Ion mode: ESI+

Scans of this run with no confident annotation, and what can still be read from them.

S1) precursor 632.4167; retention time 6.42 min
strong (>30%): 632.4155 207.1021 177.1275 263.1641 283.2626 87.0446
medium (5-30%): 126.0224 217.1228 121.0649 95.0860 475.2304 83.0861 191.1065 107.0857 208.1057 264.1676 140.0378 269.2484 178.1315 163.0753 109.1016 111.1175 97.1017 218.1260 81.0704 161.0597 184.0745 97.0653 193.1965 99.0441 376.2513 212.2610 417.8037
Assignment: Tentative composition C36H58NO8+. Estimated probability 0.74.
Possible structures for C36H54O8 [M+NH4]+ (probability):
- Cc1cc(CCC(=O)OCCOCCCCOCCOC(=O)CCc2cc(C)c(O)c(C(C)(C)C)c2)cc(C(C)(C)C)c1O (in silico) (16%)
- something else (84%)
Peak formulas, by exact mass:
- m/z 632.4155 precursor
- m/z 269.2484 C17H33O2+
- m/z 217.1228 C14H17O2+
- m/z 207.1021 C12H15O3+
- m/z 193.1965 C14H25+
- m/z 191.1065 C12H15O2+
- m/z 177.1275 C12H17O+
- m/z 163.0753 C10H11O2+
- m/z 161.0597 C10H9O2+
- m/z 121.0649 C8H9O+
- m/z 111.1175 C8H15+
- m/z 109.1016 C8H13+
- m/z 107.0857 C8H11+
- m/z 99.0441 C5H7O2+
- m/z 97.1017 C7H13+
- m/z 97.0653 C6H9O+
- m/z 95.0860 C7H11+
- m/z 87.0446 C4H7O2+
- m/z 83.0861 C6H11+
- m/z 81.0704 C6H9+

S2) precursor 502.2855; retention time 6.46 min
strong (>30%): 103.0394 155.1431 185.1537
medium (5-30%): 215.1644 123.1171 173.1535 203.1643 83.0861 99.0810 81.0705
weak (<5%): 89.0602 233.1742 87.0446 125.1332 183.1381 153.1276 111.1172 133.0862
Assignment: Likely formula C21H40O12 ([M+NH4]+, ion C21H44NO12+). Estimated probability 0.89.
Peak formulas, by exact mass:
- m/z 215.1644 C12H23O3+
- m/z 203.1643 C11H23O3+
- m/z 185.1537 C11H21O2+
- m/z 173.1535 C10H21O2+
- m/z 155.1431 C10H19O+
- m/z 123.1171 C9H15+
- m/z 103.0394 C4H7O3+
- m/z 99.0810 C6H11O+
- m/z 83.0861 C6H11+
- m/z 81.0705 C6H9+

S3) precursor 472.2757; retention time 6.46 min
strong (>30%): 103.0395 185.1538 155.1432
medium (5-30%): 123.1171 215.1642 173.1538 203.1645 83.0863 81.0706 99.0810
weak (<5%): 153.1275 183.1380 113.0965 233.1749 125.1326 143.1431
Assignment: Likely formula C20H38O11 ([M+NH4]+, ion C20H42NO11+). Estimated probability 0.86.
Peak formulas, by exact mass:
- m/z 215.1642 C12H23O3+
- m/z 203.1645 C11H23O3+
- m/z 185.1538 C11H21O2+
- m/z 183.1380 C11H19O2+
- m/z 173.1538 C10H21O2+
- m/z 155.1432 C10H19O+
- m/z 153.1275 C10H17O+
- m/z 123.1171 C9H15+
- m/z 103.0395 C4H7O3+
- m/z 99.0810 C6H11O+
- m/z 83.0863 C6H11+
- m/z 81.0706 C6H9+

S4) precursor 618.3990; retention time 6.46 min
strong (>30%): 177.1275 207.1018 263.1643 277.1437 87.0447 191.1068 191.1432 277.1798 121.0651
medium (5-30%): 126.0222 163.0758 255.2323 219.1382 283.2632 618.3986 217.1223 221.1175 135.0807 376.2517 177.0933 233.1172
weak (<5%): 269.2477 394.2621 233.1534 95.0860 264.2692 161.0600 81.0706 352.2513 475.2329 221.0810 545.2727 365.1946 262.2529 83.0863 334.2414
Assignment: Tentatively Cc1cc(CCC(=O)OCCOCCCOCCOC(=O)CCc2cc(C)c(O)c(C(C)(C)C)c2)cc(C(C)(C)C)c1O or a related isomer (C35H52O8, [M+NH4]+). Class: Benzene and substituted derivatives. A better scan would help confirm this. Estimated probability 0.52.
Peak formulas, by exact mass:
- m/z 618.3986 precursor
- m/z 283.2632 C18H35O2+
- m/z 277.1798 C17H25O3+
- m/z 277.1437 C16H21O4+
- m/z 269.2477 C17H33O2+
- m/z 263.1643 C16H23O3+
- m/z 255.2323 C16H31O2+
- m/z 233.1172 C14H17O3+
- m/z 221.1175 C13H17O3+
- m/z 219.1382 C14H19O2+
- m/z 217.1223 C14H17O2+
- m/z 207.1018 C12H15O3+
- m/z 191.1432 C13H19O+
- m/z 191.1068 C12H15O2+
- m/z 177.1275 C12H17O+
- m/z 163.0758 C10H11O2+
- m/z 135.0807 C9H11O+
- m/z 121.0651 C8H9O+
- m/z 87.0447 C4H7O2+

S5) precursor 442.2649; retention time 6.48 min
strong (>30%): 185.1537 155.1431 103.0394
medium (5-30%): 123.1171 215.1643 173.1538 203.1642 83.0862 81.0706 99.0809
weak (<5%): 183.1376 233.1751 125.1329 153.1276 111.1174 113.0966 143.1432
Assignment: Likely formula C19H36O10 ([M+NH4]+, ion C19H40NO10+). Estimated probability 0.86.
Peak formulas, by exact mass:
- m/z 215.1643 C12H23O3+
- m/z 203.1642 C11H23O3+
- m/z 185.1537 C11H21O2+
- m/z 173.1538 C10H21O2+
- m/z 155.1431 C10H19O+
- m/z 123.1171 C9H15+
- m/z 103.0394 C4H7O3+
- m/z 99.0809 C6H11O+
- m/z 83.0862 C6H11+
- m/z 81.0706 C6H9+

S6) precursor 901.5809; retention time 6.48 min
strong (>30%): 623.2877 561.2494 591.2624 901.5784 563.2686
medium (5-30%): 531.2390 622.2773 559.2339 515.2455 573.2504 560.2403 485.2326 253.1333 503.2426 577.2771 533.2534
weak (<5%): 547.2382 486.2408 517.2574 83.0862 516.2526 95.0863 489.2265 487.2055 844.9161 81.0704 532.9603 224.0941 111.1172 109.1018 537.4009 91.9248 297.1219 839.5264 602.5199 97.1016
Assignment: Likely formula C56H76N4O6 ([M+H]+, ion C56H77N4O6+). A better scan would help confirm this. Estimated probability 0.76.
Peak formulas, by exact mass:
- m/z 901.5784 precursor
- m/z 623.2877 C36H39N4O6+
- m/z 591.2624 C35H35N4O5+
- m/z 573.2504 C35H33N4O4+
- m/z 563.2686 C34H35N4O4+
- m/z 559.2339 C34H31N4O4+
- m/z 486.2408 C29H32N3O4+
- m/z 95.0863 C7H11+
- m/z 83.0862 C6H11+

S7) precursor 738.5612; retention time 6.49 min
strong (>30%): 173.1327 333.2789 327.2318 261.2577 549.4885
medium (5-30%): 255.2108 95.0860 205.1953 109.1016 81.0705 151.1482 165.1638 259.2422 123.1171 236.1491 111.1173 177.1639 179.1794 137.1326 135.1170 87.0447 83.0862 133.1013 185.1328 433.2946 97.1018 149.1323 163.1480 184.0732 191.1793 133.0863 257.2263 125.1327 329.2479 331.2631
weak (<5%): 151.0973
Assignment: Low-mass fragments fit 173.1327 C13H17+, 165.1638 C12H21+, 151.1482 C11H19+, 137.1326 C10H17+, 135.1170 C10H15+, 133.1013 C10H13+, 133.0863 C6H13O3+, 125.1327 C9H17+, 123.1171 C9H15+, 111.1173 C8H15+, 109.1016 C8H13+, 97.1018 C7H13+, 95.0860 C7H11+, 87.0447 C4H7O2+, 83.0862 C6H11+, 81.0705 C6H9+.

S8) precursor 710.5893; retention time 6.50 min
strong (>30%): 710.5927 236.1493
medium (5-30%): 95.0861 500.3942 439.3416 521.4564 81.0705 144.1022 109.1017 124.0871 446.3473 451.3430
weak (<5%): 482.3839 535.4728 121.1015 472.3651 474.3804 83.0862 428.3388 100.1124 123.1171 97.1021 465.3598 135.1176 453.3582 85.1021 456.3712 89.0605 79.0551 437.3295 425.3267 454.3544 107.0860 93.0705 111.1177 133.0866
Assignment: Low-mass fragments fit 144.1022 C7H14NO2+, 135.1176 C10H15+, 124.0871 C6H10N3+, 123.1171 C9H15+, 121.1015 C9H13+, 109.1017 C8H13+, 100.1124 C6H14N+, 97.1021 C7H13+, 95.0861 C7H11+, 89.0605 C4H9O2+, 85.1021 C6H13+, 83.0862 C6H11+, 81.0705 C6H9+, 79.0551 C6H7+.

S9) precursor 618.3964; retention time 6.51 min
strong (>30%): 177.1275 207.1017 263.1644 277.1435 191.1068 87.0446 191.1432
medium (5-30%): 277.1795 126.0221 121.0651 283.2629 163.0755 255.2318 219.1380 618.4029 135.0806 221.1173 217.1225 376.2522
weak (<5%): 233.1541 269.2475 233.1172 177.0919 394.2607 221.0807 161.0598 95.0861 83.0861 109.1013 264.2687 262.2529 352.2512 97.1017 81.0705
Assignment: Tentative formulas, best first: C30H56N3O10+, score 0.33. Low-mass fragments fit 135.0806 C9H11O+, 121.0651 C8H9O+, 87.0446 C4H7O2+.

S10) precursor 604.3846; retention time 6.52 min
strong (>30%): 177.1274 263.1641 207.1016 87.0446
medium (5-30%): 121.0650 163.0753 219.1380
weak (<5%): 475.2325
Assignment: [M+NH4]+ of C34H50O8, probably Cc1cc(CCC(=O)OCCOCCOCCOC(=O)CCc2cc(C)c(O)c(C(C)(C)C)c2)cc(C(C)(C)C)c1O. Class: Benzene and substituted derivatives. Estimated probability 0.85.
Possible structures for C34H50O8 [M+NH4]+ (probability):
- Cc1cc(CCC(=O)OCCOCCOCCOC(=O)CCc2cc(C)c(O)c(C(C)(C)C)c2)cc(C(C)(C)C)c1O (85%)
- something else (15%)
Peak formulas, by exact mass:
- m/z 263.1641 C16H23O3+ (*CCOC(=O)CCc1cc(C)c(O)c(C(C)(C)C)c1)
- m/z 219.1380 C14H19O2+ (*C(=O)CCc1cc(C)c(O)c(C(C)(C)C)c1)
- m/z 207.1016 C12H15O3+
- m/z 177.1274 C12H17O+ (*Cc1cc(C)c(O)c(C(C)(C)C)c1)
- m/z 163.0753 C10H11O2+
- m/z 121.0650 C8H9O+
- m/z 87.0446 C4H7O2+

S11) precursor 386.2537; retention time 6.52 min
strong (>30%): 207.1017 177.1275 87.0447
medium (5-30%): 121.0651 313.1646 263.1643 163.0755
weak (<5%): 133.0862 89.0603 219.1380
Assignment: [M+NH4]+ of C20H32O6, probably Cc1cc(CCC(=O)OCCOCCOCCO)cc(C(C)(C)C)c1O. Class: Benzene and substituted derivatives. Estimated probability 0.80.
Possible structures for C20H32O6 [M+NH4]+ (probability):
- Cc1cc(CCC(=O)OCCOCCOCCO)cc(C(C)(C)C)c1O (80%)
- something else (20%)
Peak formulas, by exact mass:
- m/z 313.1646 C16H25O6+ (*c1cc(CCC(=O)OCCOCCOCCO)cc(C)c1O)
- m/z 207.1017 C12H15O3+
- m/z 177.1275 C12H17O+ (*Cc1cc(C)c(O)c(C(C)(C)C)c1)
- m/z 163.0755 C10H11O2+
- m/z 121.0651 C8H9O+
- m/z 87.0447 C4H7O2+

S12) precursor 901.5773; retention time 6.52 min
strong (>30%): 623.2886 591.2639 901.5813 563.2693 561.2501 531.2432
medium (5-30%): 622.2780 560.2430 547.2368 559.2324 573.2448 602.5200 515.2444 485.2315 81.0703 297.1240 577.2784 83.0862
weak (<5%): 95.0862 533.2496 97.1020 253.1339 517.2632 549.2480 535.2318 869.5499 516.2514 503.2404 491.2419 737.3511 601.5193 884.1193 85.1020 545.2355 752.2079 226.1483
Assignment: Low-mass fragments fit 83.0862 C6H11+, 81.0703 C6H9+.

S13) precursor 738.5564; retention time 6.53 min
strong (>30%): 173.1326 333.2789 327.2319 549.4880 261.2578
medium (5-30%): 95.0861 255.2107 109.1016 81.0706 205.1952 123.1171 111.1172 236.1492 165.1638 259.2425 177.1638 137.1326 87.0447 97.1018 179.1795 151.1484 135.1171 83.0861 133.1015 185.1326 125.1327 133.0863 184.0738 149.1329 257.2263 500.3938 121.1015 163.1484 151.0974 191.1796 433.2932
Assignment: Tentative formulas, best first: C39H82NO7P2+, score 0.29. Low-mass fragments fit 173.1326 C13H17+, 165.1638 C12H21+, 163.1484 C12H19+, 151.1484 C11H19+, 151.0974 C6H15O4+, 149.1329 C11H17+, 137.1326 C10H17+, 135.1171 C10H15+, 133.1015 C10H13+, 133.0863 C6H13O3+, 125.1327 C9H17+, 123.1171 C9H15+, 121.1015 C9H13+, 111.1172 C8H15+, 109.1016 C8H13+, 97.1018 C7H13+, 95.0861 C7H11+, 87.0447 C4H7O2+, 83.0861 C6H11+, 81.0706 C6H9+.

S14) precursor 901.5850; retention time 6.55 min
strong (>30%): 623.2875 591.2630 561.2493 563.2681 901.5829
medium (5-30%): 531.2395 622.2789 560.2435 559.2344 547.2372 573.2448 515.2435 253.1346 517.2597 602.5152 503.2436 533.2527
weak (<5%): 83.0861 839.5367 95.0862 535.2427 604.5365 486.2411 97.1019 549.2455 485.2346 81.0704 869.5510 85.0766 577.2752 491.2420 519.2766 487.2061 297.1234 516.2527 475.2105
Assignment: Likely formula C56H76N4O6 ([M+H]+, ion C56H77N4O6+). Class: Tetrapyrroles and derivatives. A better scan would help confirm this. Estimated probability 0.84.
Peak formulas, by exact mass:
- m/z 901.5829 precursor
- m/z 839.5367 C55H71N2O5+ (CH6N2O lost)
- m/z 623.2875 C36H39N4O6+
- m/z 622.2789 C36H38N4O6+•
- m/z 591.2630 C35H35N4O5+
- m/z 563.2681 C34H35N4O4+
- m/z 559.2344 C34H31N4O4+
- m/z 547.2372 C33H31N4O4+
- m/z 531.2395 C33H31N4O3+
- m/z 503.2436 C31H35O6+
- m/z 486.2411 C29H32N3O4+
- m/z 253.1346 C16H17N2O+
- m/z 97.1019 C7H13+
- m/z 95.0862 C7H11+
- m/z 83.0861 C6H11+

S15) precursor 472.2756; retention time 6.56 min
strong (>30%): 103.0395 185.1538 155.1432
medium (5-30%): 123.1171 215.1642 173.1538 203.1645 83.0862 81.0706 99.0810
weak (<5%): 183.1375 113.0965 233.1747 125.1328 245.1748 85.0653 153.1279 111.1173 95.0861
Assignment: Likely formula C20H38O11 ([M+NH4]+, ion C20H42NO11+). Estimated probability 0.86.
Peak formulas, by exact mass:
- m/z 233.1747 C12H25O4+
- m/z 215.1642 C12H23O3+
- m/z 203.1645 C11H23O3+
- m/z 185.1538 C11H21O2+
- m/z 173.1538 C10H21O2+
- m/z 155.1432 C10H19O+
- m/z 123.1171 C9H15+
- m/z 113.0965 C7H13O+
- m/z 103.0395 C4H7O3+
- m/z 99.0810 C6H11O+
- m/z 83.0862 C6H11+
- m/z 81.0706 C6H9+
